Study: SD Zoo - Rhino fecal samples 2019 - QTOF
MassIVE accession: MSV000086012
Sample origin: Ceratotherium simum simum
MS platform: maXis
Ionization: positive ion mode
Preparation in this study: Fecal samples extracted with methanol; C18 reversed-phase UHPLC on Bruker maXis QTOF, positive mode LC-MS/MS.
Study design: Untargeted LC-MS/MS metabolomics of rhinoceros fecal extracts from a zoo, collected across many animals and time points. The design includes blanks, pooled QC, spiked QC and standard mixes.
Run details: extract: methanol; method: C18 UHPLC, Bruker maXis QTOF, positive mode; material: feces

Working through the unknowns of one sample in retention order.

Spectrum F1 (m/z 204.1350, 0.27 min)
70.0659 11 C4H8N+ (C4H10N2O3 lost)
71.0618 13 C3H7N2+ (C5H11NO3 lost)
84.0814 9 C5H10N+ (C3H8N2O3 lost)
84.9612 17
88.0874 13 C3H10N3+ (C5H8O3 lost)
98.9854 6
99.0451 8 C5H7O2+ (C3H11N3O lost)
100.0751 6 C5H10NO+ (C3H8N2O2 lost)
102.0952 10
115.0524 6
118.0835 5
120.9851 5
124.0390 5
134.0829 10
137.0403 10
158.1288 100 C7H16N3O+ (CH2O2 lost)
159.1331 10
204.1352 44 C8H18N3O3+ (precursor)
Identity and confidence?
Ion C8H18N3O3+, likely [M+H]+ of C8H17N3O3; structure open. A better scan would help confirm this.

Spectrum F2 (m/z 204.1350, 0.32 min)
71.0499 11 C4H7O+ (C4H11N3O2 lost)
71.0617 11 C3H7N2+ (C5H11NO3 lost)
84.0825 5
88.0876 2
99.0461 4
102.0919 4 C5H12NO+ (C3H6N2O2 lost)
112.0753 2
126.0844 2
133.0084 2
134.0816 5 C5H12NO3+ (C3H6N2 lost)
142.0863 6 C7H12NO2+ (CH6N2O lost)
158.1296 100 C7H16N3O+ (CH2O2 lost)
159.1334 8
184.1095 3
186.1145 3
188.1239 3
202.1795 3
204.1350 30 C8H18N3O3+ (precursor)
What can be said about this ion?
Ion C8H18N3O3+, likely [M+H]+ of C8H17N3O3; structure open. A better scan would help confirm this.

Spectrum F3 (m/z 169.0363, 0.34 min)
96.0201 49 C3H2N3O+ (C2H3NO2 lost)
96.0449 14
98.0360 18 C3H4N3O+ (C2HNO2 lost)
106.0619 8
112.0634 8
122.0604 16
123.0299 13 C4H3N4O+ (CH2O2 lost)
124.0156 12 C4H2N3O2+ (CH3NO lost)
124.0766 13
126.0297 35 C4H4N3O2+ (HNCO lost)
134.0610 100
140.0578 9
141.0406 54 C4H5N4O2+ (CO lost)
150.0625 7
151.0296 17
152.0101 45
152.0722 8
169.0351 35 C5H5N4O3+ (precursor)
What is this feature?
Composition C5H5N4O3+; not identified further.
